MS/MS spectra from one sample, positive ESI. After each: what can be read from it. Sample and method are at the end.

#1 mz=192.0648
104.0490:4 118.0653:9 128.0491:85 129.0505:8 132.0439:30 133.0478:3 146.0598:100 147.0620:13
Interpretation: [M+H]+ of C10H9NO3, probably (2-oxo-2,3-dihydro-1H-indol-3-yl)acetic acid, O=C(O)CC1C(O)=Nc2ccccc21. tR 175 s.
Peaks:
  146.0598 = C9H8NO+ (loss of CH2O2)
  132.0439 = C8H6NO+ (piece *C1C(O)=Nc2ccccc21)
  128.0491 = C9H6N+ (loss of CH2O2 + H2O)
  118.0653 = C8H8N+ (loss of C2H2O3)
Possible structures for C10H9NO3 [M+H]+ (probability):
  (2-oxo-2,3-dihydro-1H-indol-3-yl)acetic acid, O=C(O)CC1C(O)=Nc2ccccc21: 0.88
  not listed: 0.12

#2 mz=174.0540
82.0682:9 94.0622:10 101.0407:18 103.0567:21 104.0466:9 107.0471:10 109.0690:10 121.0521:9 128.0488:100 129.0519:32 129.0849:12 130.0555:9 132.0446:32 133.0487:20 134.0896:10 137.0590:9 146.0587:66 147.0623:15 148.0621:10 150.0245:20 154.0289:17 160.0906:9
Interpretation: C8H9NNaO2+; most likely C8H9NO2 as [M+Na]+. No structure assigned. This ion alone may not settle the call. tR 177 s.
Peaks:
  146.0587 = C7H9NNaO+ (loss of CO)
  137.0590 = C8H9O2+ (loss of NNa)
  132.0446 = C8H6NO+ (loss of H3NaO)
  128.0488 = C7H7NNa+ (loss of CH2O2)
  107.0471 = C5H8NaO+ (loss of C3HNO)
  104.0466 = C5H7NNa+ (loss of C3H2O2)

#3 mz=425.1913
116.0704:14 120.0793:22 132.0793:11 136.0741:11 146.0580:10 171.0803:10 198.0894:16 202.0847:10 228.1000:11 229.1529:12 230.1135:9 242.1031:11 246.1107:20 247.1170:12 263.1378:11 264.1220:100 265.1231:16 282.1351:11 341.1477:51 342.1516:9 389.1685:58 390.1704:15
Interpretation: Best ion formula, uncertain: C20H29N2O8+. tR 177 s.
Peaks:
  282.1351 = C14H20NO5+
  247.1170 = C11H19O6+
  242.1031 = C11H16NO5+
  171.0803 = C12H11O+
  116.0704 = C5H10NO2+
Possible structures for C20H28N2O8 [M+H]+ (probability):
  O=C(CNC(Cc1ccccc1)C(=O)N1CCCC1C(=O)O)C(O)C(O)C(O)CO (in silico): 0.17
  not listed: 0.83

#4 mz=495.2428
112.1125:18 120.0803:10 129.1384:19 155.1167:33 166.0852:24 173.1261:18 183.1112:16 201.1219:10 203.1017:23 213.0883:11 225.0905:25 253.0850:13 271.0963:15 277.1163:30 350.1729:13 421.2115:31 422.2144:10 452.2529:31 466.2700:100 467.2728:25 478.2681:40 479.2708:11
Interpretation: By mass alone: 129.1384 C7H17N2+, 112.1125 C7H14N+. tR 182 s.

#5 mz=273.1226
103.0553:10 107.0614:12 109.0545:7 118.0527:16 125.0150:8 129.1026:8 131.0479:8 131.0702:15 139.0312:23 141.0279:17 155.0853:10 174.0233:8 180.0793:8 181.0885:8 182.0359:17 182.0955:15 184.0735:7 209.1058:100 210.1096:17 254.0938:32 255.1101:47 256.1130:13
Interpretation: Ion formula C15H17N2O3+; adduct and structure open. This scan alone may not settle the call. tR 182 s.
Peaks:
  182.0955 = C13H12N+ (loss of C2H5NO3)
  155.0853 = C12H11+
  131.0702 = C6H11O3+
  107.0614 = C6H7N2+
  103.0553 = C8H7+

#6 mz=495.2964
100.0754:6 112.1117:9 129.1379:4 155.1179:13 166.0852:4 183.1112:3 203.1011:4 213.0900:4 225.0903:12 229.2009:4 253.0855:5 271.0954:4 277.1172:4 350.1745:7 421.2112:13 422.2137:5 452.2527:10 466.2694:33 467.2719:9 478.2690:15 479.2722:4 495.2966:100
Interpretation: C28H39N4O4+; most likely C28H38N4O4 as [M+H]+. No structure assigned. Class: Macrolactams. tR 183 s.
Peaks:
  495.2966 = C28H39N4O4+ (precursor)
  478.2690 = C28H36N3O4+ (loss of NH3)
  466.2694 = C27H36N3O4+ (loss of CH3N)
  452.2527 = C26H34N3O4+ (loss of C2H5N)
  421.2112 = C25H29N2O4+ (loss of C3H10N2)
  350.1745 = C22H24NO3+
  277.1172 = C14H17N2O4+
  183.1112 = C4H15N4O4+
  155.1179 = C8H15N2O+
  129.1379 = C7H17N2+
  112.1117 = C7H14N+
  100.0754 = C5H10NO+
Possible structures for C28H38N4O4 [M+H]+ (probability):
  O=C1CC2NCCCNCCCCN(CCCN1)C(=O)CCc1ccc(O)c(c1)Oc1ccc2cc1 (in silico): 0.17
  not listed: 0.83

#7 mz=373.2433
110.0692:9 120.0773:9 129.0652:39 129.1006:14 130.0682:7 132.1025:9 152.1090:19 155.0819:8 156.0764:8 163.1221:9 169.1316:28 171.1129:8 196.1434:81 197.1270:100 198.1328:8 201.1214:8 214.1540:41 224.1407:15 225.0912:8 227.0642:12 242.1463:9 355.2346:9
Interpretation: C17H33N4O5+; most likely C17H32N4O5 as [M+H]+. No structure assigned. tR 184 s.
Peaks:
  355.2346 = C17H31N4O4+ (loss of H2O)
  224.1407 = C11H18N3O2+
  214.1540 = C10H20N3O2+
  197.1270 = C5H17N4O4+
  196.1434 = C10H18N3O+
  171.1129 = C8H15N2O2+
  163.1221 = C10H15N2+
  156.0764 = C6H10N3O2+
  155.0819 = C7H11N2O2+
  152.1090 = C9H14NO+
  132.1025 = C6H14NO2+
  129.0652 = C5H9N2O2+
  120.0773 = C3H10N3O2+

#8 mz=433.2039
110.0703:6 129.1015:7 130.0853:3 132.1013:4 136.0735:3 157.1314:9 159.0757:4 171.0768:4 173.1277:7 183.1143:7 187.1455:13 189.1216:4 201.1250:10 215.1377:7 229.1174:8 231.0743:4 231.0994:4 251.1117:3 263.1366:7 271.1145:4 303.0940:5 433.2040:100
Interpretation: No annotation. tR 186 s.

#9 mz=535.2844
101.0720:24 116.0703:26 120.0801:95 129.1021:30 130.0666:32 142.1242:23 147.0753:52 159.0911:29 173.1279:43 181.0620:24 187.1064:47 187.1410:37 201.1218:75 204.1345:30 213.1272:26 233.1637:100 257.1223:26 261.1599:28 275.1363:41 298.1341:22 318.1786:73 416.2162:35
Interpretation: By mass alone: 142.1242 C8H16NO+, 130.0666 C9H8N+, 116.0703 C5H10NO2+, 101.0720 C4H9N2O+. Possible markers: 130.0666 (indole methylene). tR 188 s.

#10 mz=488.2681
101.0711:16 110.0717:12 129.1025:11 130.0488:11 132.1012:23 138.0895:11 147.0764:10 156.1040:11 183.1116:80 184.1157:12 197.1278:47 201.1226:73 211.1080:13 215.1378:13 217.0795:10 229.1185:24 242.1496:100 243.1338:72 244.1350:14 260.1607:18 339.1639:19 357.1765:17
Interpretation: By mass alone: 156.1040 C8H14NO2+, 101.0711 C4H9N2O+. tR 189 s.

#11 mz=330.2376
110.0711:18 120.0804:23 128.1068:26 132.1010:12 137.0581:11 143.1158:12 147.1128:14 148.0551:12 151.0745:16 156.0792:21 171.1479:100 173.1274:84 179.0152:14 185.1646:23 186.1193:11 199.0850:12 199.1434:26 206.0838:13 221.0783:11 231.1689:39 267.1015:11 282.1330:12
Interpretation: Ion formula C16H32N3O4+; adduct and structure open. This scan alone may not settle the call. tR 190 s.

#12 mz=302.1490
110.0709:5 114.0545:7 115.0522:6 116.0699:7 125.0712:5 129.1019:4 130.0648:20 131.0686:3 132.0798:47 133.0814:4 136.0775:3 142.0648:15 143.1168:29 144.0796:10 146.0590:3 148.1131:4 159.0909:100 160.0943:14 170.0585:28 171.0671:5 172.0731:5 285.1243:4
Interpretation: [M+H]+ of C16H19N3O3; probably trp-pro, NC(Cc1c[nH]c2ccccc12)C(=O)N1CCCC1C(=O)O or a near isomer. tR 191 s.
Peaks:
  285.1243 = C16H17N2O3+ (loss of NH3)
  172.0731 = C6H10N3O3+
  159.0909 = C10H11N2+
  148.1131 = C10H14N+
  142.0648 = C10H8N+
  130.0648 = C9H8N+
  125.0712 = C6H9N2O+
  116.0699 = C5H10NO2+
  115.0522 = C4H7N2O2+
  114.0545 = C5H8NO2+
  110.0709 = C5H8N3+
Possible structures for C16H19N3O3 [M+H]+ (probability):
  trp-pro, NC(Cc1c[nH]c2ccccc12)C(=O)N1CCCC1C(=O)O: 0.80
  not listed: 0.20

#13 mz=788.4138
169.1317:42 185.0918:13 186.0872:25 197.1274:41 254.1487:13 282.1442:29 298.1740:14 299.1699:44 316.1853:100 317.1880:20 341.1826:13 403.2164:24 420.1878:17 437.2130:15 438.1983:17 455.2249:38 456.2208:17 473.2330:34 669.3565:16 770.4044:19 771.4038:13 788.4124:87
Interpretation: Best ion formula, uncertain: C33H58N9O13+. tR 197 s.
Peaks:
  788.4124 = C33H58N9O13+ (precursor)
  770.4044 = C33H56N9O12+ (loss of H2O)
  669.3565 = C29H49N8O10+
  186.0872 = C7H12N3O3+

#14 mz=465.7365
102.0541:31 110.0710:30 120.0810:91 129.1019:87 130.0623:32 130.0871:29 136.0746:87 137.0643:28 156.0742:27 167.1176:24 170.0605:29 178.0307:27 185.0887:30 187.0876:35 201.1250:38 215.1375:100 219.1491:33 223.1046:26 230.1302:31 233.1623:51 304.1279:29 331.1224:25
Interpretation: By mass alone: 102.0541 C4H8NO2+. tR 198 s.

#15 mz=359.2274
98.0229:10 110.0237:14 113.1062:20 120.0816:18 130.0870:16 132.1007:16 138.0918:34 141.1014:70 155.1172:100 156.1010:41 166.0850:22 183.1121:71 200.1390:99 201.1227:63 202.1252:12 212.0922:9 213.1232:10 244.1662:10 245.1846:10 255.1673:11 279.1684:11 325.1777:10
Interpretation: [M+H]+ of C16H30N4O5; a weak lead is Asn-Ile-Leu, CCC(C)C(NC(=O)C(N)CC(N)=O)C(=O)NC(CC(C)C)C(=O)O or something close to it. tR 201 s.
Peaks:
  279.1684 = C10H23N4O5+ (loss of C6H8)
  255.1673 = C8H23N4O5+
  244.1662 = C11H22N3O3+
  213.1232 = C10H17N2O3+
  212.0922 = C10H14NO4+
  201.1227 = C9H17N2O3+
  200.1390 = C9H18N3O2+
  183.1121 = C9H15N2O2+
  155.1172 = C8H15N2O+
  141.1014 = C7H13N2O+
  138.0918 = C8H12NO+
  130.0870 = C6H12NO2+
  120.0816 = C8H10N+
  110.0237 = C5H4NO2+

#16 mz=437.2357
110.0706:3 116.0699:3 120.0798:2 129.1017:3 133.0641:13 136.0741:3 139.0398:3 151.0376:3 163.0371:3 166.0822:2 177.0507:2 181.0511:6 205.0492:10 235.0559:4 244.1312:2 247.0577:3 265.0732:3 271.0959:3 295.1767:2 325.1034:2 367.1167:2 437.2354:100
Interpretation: By mass alone: 116.0699 C5H10NO2+. tR 204 s.

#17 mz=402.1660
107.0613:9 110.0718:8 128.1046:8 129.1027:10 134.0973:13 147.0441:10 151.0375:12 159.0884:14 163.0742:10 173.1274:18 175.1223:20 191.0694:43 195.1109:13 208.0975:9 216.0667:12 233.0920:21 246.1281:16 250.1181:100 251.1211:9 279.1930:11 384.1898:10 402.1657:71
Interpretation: Best ion formula, uncertain: C20H24N3O6+. This scan alone may not settle the call. tR 206 s.
Peaks:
  402.1657 = C20H24N3O6+ (precursor)
  250.1181 = C12H16N3O3+
  246.1281 = C18H16N+
  233.0920 = C12H13N2O3+
  216.0667 = C12H10NO3+
  208.0975 = C11H14NO3+
  175.1223 = C11H15N2+
  147.0441 = C9H7O2+
  134.0973 = C9H12N+
  129.1027 = C6H13N2O+
  110.0718 = C5H8N3+
  107.0613 = C6H7N2+

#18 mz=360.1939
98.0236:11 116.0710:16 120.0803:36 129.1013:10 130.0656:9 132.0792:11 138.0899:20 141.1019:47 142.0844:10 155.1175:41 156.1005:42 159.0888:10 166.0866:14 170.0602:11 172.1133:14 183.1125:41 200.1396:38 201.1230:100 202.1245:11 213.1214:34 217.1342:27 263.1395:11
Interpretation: C19H26N3O4+; most likely C19H25N3O4 as [M+H]+. No structure assigned. tR 208 s.
Peaks:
  263.1395 = C14H19N2O3+ (loss of C5H7NO)
  217.1342 = C13H17N2O+
  201.1230 = C9H17N2O3+
  200.1396 = C9H18N3O2+
  183.1125 = C9H15N2O2+
  172.1133 = C12H14N+
  170.0602 = C11H8NO+
  166.0866 = C9H12NO2+
  155.1175 = C8H15N2O+
  141.1019 = C7H13N2O+
  130.0656 = C9H8N+
  129.1013 = C6H13N2O+
  120.0803 = C8H10N+
  116.0710 = C5H10NO2+
  98.0236 = C4H4NO2+
Possible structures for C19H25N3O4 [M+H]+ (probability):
  Phe-Pro-Pro, NC(Cc1ccccc1)C(=O)N1CCCC1C(=O)N1CCCC1C(=O)O: 0.16
  COC(=O)C(CCC(N)=O)N1C(=O)C2Cc3ccccc3CN2C1(C)C: 0.07
  not listed: 0.77

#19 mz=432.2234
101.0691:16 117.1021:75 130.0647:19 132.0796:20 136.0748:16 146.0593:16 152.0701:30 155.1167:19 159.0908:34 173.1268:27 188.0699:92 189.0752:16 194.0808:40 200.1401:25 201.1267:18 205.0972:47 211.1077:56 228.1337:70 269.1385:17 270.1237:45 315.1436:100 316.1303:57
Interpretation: [M+H]+ of C21H29N5O5; probably CC(C)C(N)C(=O)NC(CCC(N)=O)C(=O)NC(Cc1c[nH]c2ccccc12)C(=O)O or a near isomer. tR 209 s.
Peaks:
  316.1303 = C16H18N3O4+
  315.1436 = C16H19N4O3+
  270.1237 = C15H16N3O2+
  228.1337 = C10H18N3O3+
  211.1077 = C10H15N2O3+
  205.0972 = C11H13N2O2+
  200.1401 = C9H18N3O2+
  130.0647 = C9H8N+
  117.1021 = C5H13N2O+
Possible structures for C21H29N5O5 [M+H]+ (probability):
  CC(C)C(N)C(=O)NC(CCC(N)=O)C(=O)NC(Cc1c[nH]c2ccccc12)C(=O)O: 0.75
  not listed: 0.25

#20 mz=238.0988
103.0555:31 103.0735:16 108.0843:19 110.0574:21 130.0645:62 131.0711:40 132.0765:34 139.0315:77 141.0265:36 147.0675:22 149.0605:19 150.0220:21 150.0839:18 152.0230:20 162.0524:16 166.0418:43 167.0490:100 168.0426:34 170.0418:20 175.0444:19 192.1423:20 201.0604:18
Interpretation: Ion formula C13H17ClNO+; adduct and structure open. This scan alone may not settle the call. Some main peaks are unassigned, so the spectrum may be mixed. tR 210 s.

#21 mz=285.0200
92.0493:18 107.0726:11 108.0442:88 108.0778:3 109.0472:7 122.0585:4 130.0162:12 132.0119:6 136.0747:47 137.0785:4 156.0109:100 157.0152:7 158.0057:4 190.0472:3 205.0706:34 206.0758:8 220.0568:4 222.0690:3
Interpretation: [M+H]+ of C10H9ClN4O2S; probably Sulfaclozine, Nc1ccc(S(=O)(=O)Nc2cncc(Cl)n2)cc1 or a near isomer. This scan alone may not settle the call. tR 211 s.
Peaks:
  132.0119 = C4H6NO2S+
  130.0162 = C4H5ClN3+
  108.0442 = C6H6NO+
  92.0493 = C6H6N+
Possible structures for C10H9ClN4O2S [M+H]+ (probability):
  Sulfaclozine, Nc1ccc(S(=O)(=O)Nc2cncc(Cl)n2)cc1: 0.31
  Sulfachloropyridazine, Nc1ccc(S(=O)(=O)Nc2ccc(Cl)nn2)cc1: 0.19
  sulfachlorpyrazine, Nc1ccc(S(=O)(=O)Nc2cnc(Cl)cn2)cc1: 0.04
  not listed: 0.46

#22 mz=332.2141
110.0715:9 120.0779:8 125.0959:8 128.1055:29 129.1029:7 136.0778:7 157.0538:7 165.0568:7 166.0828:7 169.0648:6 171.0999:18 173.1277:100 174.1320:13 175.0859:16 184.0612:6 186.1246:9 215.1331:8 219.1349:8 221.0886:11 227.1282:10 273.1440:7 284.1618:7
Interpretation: No confident match or formula. tR 211 s.

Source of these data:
Organisms in the study include: Homo sapiens, Rattus norvegicus
Acquired on: maXis
Preparation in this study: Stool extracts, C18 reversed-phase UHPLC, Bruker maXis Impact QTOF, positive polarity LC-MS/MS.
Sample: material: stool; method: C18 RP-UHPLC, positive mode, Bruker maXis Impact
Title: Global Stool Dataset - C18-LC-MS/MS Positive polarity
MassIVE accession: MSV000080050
